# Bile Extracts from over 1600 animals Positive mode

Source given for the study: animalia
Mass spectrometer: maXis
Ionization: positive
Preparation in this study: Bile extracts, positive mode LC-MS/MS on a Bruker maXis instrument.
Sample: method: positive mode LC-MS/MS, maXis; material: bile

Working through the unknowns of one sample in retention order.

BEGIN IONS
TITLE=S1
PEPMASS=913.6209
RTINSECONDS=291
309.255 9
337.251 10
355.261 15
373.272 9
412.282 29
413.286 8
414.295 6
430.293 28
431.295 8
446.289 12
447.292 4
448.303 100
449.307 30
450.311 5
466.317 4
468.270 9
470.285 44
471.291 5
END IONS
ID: Best ion formula, uncertain: C52H85N2O11+. A better scan would help confirm this. Estimated probability 0.71.
Peaks: m/z 412.282 C26H38NO3+ | m/z 430.293 C26H40NO4+ | m/z 446.289 C26H40NO5+
Ranked candidates for C52H84N2O11 [M+H]+: CC(CCC(=O)NCC(=O)OC1CCC2(C)C(C1)CC(O)C1C2CC(O)C2(C)C(C(C)CCC(=O)NCC(=O)O)CCC12)C1CCC2C3C(O)CC4CC(O)CCC4(C)C3CC(O)C12C, p=32% | none of these, p=68%

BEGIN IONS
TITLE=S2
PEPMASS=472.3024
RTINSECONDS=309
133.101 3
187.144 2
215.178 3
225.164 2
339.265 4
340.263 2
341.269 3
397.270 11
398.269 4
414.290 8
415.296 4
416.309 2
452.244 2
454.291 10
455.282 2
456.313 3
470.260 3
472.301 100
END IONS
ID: [M+Na]+ of C26H43NO5; a weak lead is glycodeoxycholic acid, CC(CCC(=O)NCC(=O)O)C1CCC2C3CCC4CC(O)CCC4(C)C3CC(O)C12C or something close to it. Class: Steroids and steroid derivatives. Estimated probability 0.58.
Peaks: m/z 133.101 C10H13+ | m/z 225.164 C17H21+ | m/z 341.269 C20H37O4+ | m/z 397.270 C24H38NaO3+ (C2H5NO2 lost) | m/z 416.309 C24H43NNaO3+ (C2O2 lost) | m/z 454.291 C26H41NNaO4+ (H2O lost) | m/z 472.301 C26H43NNaO5+ precursor
Ranked candidates for C26H43NO5 [M+Na]+: glycodeoxycholic acid, CC(CCC(=O)NCC(=O)O)C1CCC2C3CCC4CC(O)CCC4(C)C3CC(O)C12C, p=28% | none of these, p=72%

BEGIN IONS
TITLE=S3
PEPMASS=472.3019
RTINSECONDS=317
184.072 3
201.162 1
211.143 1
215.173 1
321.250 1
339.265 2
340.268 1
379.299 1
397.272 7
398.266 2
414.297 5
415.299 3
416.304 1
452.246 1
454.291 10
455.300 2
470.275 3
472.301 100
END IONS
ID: Best ion formula, uncertain: C26H43NNaO5+. Estimated probability 0.79.
Peaks: m/z 379.299 C25H40NaO+ (CH3NO4 lost) | m/z 397.272 C24H38NaO3+ (C2H5NO2 lost) | m/z 454.291 C26H41NNaO4+ (H2O lost) | m/z 472.301 C26H43NNaO5+ precursor
Ranked candidates for C26H43NO5 [M+Na]+: Glycohyodeoxycholic acid, CC(CCC(=O)NCC(=O)O)C1CCC2C3CC(O)C4CC(O)CCC4(C)C3CCC12C, p=21% | glycodeoxycholic acid, CC(CCC(=O)NCC(=O)O)C1CCC2C3CCC4CC(O)CCC4(C)C3CC(O)C12C, p=16% | none of these, p=63%

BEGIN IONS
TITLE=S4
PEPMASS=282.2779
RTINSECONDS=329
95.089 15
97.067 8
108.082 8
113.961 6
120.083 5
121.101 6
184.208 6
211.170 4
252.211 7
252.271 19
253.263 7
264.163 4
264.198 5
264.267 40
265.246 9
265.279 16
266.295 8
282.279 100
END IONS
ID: Ion C18H36NO+, likely [M+H]+ of C18H35NO; structure open.

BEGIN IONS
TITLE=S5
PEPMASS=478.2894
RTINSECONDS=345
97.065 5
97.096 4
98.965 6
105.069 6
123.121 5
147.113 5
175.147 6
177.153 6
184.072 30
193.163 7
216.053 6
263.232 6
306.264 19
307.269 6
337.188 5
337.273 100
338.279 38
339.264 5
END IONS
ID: Best ion formula, uncertain: C23H45NO7P+. Class: Glycerophospholipids. Estimated probability 0.88.
Peaks: m/z 97.065 C6H9O+ | m/z 105.069 C8H9+ | m/z 175.147 C13H19+ | m/z 306.264 C16H36NO4+ | m/z 337.273 C21H37O3+ | m/z 339.264 C17H40O4P+

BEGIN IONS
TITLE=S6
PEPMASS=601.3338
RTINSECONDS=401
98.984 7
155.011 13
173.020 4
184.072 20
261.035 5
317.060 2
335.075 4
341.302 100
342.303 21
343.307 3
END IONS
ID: Probably LPI 18:0, C27H53O12P, as [M+H]+. Estimated probability 0.77.
Peaks: m/z 98.984 H4O4P+ | m/z 155.011 C3H8O5P+ | m/z 341.302 C21H41O3+

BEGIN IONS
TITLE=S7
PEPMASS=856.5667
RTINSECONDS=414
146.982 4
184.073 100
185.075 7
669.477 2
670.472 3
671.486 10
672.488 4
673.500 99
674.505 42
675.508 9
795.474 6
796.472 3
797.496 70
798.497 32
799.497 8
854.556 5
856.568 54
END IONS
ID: Best ion formula, uncertain: C44H84NNaO11P+. Estimated probability 0.59.
Peaks: m/z 146.982 C2H5NaO4P+ | m/z 797.496 C41H75NaO11P+ (C3H9N lost) | m/z 856.568 C44H84NNaO11P+ precursor

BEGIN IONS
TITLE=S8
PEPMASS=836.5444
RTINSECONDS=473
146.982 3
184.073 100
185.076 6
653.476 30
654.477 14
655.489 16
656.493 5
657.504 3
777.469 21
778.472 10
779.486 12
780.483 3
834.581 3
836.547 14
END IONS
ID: [M+H]+ of C46H78NO10P; a weak lead is CCCc1oc(CCCCCCCCC(=O)OCC(COP(=O)([O-])OCC[N+](C)(C)C)OC(=O)CCCC=CCC=CCC=CCC=CCCCCCO)c(C)c1C or something close to it. Class: Glycerophospholipids. Estimated probability 0.51.
Peaks: m/z 777.469 C43H70O10P+ (C3H9N lost) | m/z 779.486 C43H72O10P+ (C3H7N lost) | m/z 836.547 C46H79NO10P+ precursor

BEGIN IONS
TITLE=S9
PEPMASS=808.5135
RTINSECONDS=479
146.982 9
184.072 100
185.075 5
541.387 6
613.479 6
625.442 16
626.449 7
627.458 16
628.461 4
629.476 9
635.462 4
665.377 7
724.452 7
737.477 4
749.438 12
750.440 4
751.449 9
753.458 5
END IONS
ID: Probably PC 36:7;O2, C44H74NO10P, as [M+H]+. A better scan would help confirm this. Estimated probability 0.71.
Peaks: m/z 665.377 C36H58O9P+ | m/z 724.452 C39H67NO9P+ (C5H8O lost) | m/z 737.477 C41H70O9P+ (C3H5NO lost) | m/z 749.438 C41H66O10P+ (C3H9N lost) | m/z 751.449 C41H68O10P+ (C3H7N lost)

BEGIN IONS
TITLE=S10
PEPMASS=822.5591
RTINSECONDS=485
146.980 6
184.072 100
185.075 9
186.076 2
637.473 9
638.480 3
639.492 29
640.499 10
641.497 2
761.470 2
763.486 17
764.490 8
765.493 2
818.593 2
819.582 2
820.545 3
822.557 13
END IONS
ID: Tentatively the lipid PC 38:6;O (C46H80NO9P, [M+H]+). Estimated probability 0.54.
Peaks: m/z 637.473 C34H70O8P+ | m/z 763.486 C43H72O9P+ (C3H9N lost) | m/z 822.557 C46H81NO9P+ precursor

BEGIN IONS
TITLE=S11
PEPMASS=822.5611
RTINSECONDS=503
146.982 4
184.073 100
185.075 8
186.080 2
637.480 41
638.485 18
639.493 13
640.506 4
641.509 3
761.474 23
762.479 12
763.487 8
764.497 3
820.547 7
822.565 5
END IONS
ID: Tentatively the lipid PC 38:6;O (C46H80NO9P, [M+H]+). Estimated probability 0.55.
Peaks: m/z 763.487 C43H72O9P+ (C3H9N lost) | m/z 822.565 C46H81NO9P+ precursor

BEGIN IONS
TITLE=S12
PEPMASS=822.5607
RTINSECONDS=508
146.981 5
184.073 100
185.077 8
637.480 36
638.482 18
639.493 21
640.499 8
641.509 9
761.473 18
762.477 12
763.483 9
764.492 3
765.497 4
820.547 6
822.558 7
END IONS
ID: Tentatively the lipid PC 38:6;O (C46H80NO9P, [M+H]+). Estimated probability 0.55.
Peaks: m/z 763.483 C43H72O9P+ (C3H9N lost) | m/z 822.558 C46H81NO9P+ precursor

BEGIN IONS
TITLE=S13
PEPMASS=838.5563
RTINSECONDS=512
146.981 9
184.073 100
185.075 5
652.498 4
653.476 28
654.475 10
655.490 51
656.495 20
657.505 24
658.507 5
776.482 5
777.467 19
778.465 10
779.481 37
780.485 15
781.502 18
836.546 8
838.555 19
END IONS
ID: Best ion formula, uncertain: C44H82NNaO10P+. This ion alone may not settle the call. Estimated probability 0.73.
Peaks: m/z 146.981 C2H5NaO4P+ | m/z 779.481 C41H73NaO10P+ (C3H9N lost) | m/z 781.502 C41H75NaO10P+ (C3H7N lost) | m/z 838.555 C44H82NNaO10P+ precursor

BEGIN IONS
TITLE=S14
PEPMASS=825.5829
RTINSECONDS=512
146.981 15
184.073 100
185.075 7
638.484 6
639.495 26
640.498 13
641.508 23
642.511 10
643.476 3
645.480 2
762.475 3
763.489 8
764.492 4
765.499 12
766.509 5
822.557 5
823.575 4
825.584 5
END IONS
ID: Probably PC 38:5;O, C46H82NO9P, as [M+H]+. What was isolated is the M+1 isotope of that ion. Estimated probability 0.71.

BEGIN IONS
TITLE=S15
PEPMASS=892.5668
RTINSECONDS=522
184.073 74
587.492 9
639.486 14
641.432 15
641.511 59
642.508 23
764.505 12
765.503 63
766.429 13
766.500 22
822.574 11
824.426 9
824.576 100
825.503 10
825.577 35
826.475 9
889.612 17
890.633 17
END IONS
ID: Best ion formula, uncertain: C47H84NNaO11P+. This ion alone may not settle the call. Estimated probability 0.51.
Peaks: m/z 766.429 C38H66NNaO11P+

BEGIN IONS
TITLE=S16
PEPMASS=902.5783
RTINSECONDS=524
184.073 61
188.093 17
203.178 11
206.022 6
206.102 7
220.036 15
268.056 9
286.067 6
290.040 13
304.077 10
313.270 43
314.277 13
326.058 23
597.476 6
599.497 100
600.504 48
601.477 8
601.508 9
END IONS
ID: [M+H]+ of C47H84NO13P; a weak lead is CCCCCC=CCC=CCC=CCC=CCCCC(=O)OC(COC(=O)CCCCCCCCCCCCCCC)COP(=O)(O)OCCNCC1(O)OCC(O)C(O)C1O or something close to it. Class: Glycerophospholipids. Estimated probability 0.55.
Peaks: m/z 188.093 C8H14NO4+ | m/z 203.178 C15H23+ | m/z 206.102 C8H16NO5+ | m/z 220.036 C7H11NO5P+ | m/z 268.056 C8H15NO7P+ | m/z 290.040 C10H13NO7P+
Ranked candidates for C47H84NO13P [M+H]+: CCCCCC=CCC=CCC=CCC=CCCCC(=O)OC(COC(=O)CCCCCCCCCCCCCCC)COP(=O)(O)OCCNCC1(O)OCC(O)C(O)C1O, p=55% | none of these, p=45%

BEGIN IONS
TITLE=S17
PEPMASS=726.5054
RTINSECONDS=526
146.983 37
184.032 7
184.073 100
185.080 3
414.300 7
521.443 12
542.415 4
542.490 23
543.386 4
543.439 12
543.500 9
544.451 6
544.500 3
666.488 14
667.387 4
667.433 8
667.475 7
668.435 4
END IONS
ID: Best ion formula, uncertain: C38H74NNaO8P+. Class: Glycerophospholipids. A better scan would help confirm this. Estimated probability 0.83.
Peaks: m/z 146.983 C4H4O4P+ | m/z 667.433 C35H65NaO8P+ (C3H9N lost) | m/z 667.475 C38H68O7P+ (H6NNaO lost)

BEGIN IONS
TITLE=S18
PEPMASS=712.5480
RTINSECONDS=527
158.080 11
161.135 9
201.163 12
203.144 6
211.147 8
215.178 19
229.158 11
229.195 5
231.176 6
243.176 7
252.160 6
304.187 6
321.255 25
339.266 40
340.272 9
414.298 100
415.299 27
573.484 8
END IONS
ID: [M+H]+ of C44H73NO6; a weak lead is CCCCCC=CCC=CCCCCCCCC(=O)OC1CCC2(C)C(CCC3C2CC(O)C2(C)C(C(C)CCC(=O)NCC(=O)O)CCC32)C1 or something close to it. Class: Steroids and steroid derivatives. Estimated probability 0.58.
Peaks: m/z 158.080 C7H12NO3+ | m/z 201.163 C15H21+ | m/z 203.144 C14H19O+ | m/z 211.147 C16H19+ | m/z 215.178 C16H23+ | m/z 229.158 C16H21O+ | m/z 229.195 C17H25+ | m/z 231.176 C16H23O+ | m/z 243.176 C17H23O+ | m/z 252.160 C14H22NO3+ | m/z 321.255 C24H33+ | m/z 339.266 C24H35O+ | m/z 414.298 C26H40NO3+ | m/z 573.484 C37H65O4+
Ranked candidates for C44H73NO6 [M+H]+: CCCCCC=CCC=CCCCCCCCC(=O)OC1CCC2(C)C(CCC3C2CC(O)C2(C)C(C(C)CCC(=O)NCC(=O)O)CCC32)C1, p=58% | none of these, p=42%

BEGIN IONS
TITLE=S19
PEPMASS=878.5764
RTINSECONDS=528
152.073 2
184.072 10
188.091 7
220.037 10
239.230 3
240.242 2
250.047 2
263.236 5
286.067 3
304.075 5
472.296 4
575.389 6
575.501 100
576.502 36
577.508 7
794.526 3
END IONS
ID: [M+H]+ of C45H84NO13P; a weak lead is CCCCCC=CCC=CCCCCCCCC(=O)OC(COC(=O)CCCCCCCCCCCCCCC)COP(=O)(O)OCCNCC1(O)OCC(O)C(O)C1O or something close to it. Class: Glycerophospholipids. Estimated probability 0.58.
Peaks: m/z 188.091 C8H14NO4+ | m/z 220.037 C7H11NO5P+ | m/z 263.236 C18H31O+ | m/z 575.389 C27H60O10P+ | m/z 575.501 C37H67O4+
Ranked candidates for C45H84NO13P [M+H]+: CCCCCC=CCC=CCCCCCCCC(=O)OC(COC(=O)CCCCCCCCCCCCCCC)COP(=O)(O)OCCNCC1(O)OCC(O)C(O)C1O, p=58% | none of these, p=42%

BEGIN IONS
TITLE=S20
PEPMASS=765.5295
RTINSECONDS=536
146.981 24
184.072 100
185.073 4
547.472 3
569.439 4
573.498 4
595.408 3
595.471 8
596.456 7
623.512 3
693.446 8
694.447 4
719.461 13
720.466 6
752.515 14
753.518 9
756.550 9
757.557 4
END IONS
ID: Best ion formula, uncertain: C43H75NO8P+. What was isolated is the M+1 isotope of that ion. Estimated probability 0.65.

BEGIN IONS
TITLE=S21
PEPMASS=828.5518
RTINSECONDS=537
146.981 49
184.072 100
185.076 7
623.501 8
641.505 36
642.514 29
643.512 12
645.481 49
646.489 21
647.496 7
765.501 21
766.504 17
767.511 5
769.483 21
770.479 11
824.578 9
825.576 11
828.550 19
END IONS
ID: Best ion formula, uncertain: C48H79NO8P+. Estimated probability 0.59.
Peaks: m/z 769.483 C45H70O8P+ (C3H9N lost) | m/z 770.479 C44H69NO8P+ (C4H10 lost) | m/z 828.550 C48H79NO8P+ precursor

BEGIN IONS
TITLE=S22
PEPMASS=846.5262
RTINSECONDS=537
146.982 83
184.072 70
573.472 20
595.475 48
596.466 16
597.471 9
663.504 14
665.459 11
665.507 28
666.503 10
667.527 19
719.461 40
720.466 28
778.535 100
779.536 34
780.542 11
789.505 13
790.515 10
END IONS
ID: Best ion formula, uncertain: C45H78NNaO10P+.

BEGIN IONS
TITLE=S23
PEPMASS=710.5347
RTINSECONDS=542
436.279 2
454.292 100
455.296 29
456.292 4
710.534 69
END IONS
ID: Ion C42H73NNaO6+, likely [M+Na]+ of C42H73NO6; structure open. A better scan would help confirm this. Estimated probability 0.87.
Peaks: m/z 454.292 C26H41NNaO4+ | m/z 710.534 C42H73NNaO6+ precursor
Ranked candidates for C42H73NO6 [M+Na]+: CCCCCCCCCCCCCCCC(=O)OC1CCC2(C)C(CCC3C2CC(O)C2(C)C(C(C)CCC(=O)NCC(=O)O)CCC32)C1, p=29% | CCCCCCCCCCCCCCCC(=O)OC1CCC2(C)C(C1)CC(O)C1C2CCC2(C)C(C(C)CCC(=O)NCC(=O)O)CCC12 (in silico), p=8% | CCCCCCCCCCCCCCCC(=O)OC1CC2CC(O)CCC2(C)C2CCC3(C)C(C(C)CCC(=O)NCC(=O)O)CCC3C12 (in silico), p=3% | none of these, p=60%

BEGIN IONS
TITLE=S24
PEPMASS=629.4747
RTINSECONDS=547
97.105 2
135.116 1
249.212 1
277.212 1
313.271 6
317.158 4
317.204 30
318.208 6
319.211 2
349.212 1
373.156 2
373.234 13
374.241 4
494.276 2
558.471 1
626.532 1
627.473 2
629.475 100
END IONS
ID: Best ion formula, uncertain: C37H66NaO6+. A better scan would help confirm this.

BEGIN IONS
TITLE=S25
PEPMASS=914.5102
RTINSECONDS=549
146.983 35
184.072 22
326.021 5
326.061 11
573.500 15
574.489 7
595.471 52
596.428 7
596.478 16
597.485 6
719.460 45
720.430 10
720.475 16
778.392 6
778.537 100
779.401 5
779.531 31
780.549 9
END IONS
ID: Best ion formula, uncertain: C50H79KNNaO8P+. This ion alone may not settle the call. Estimated probability 0.70.
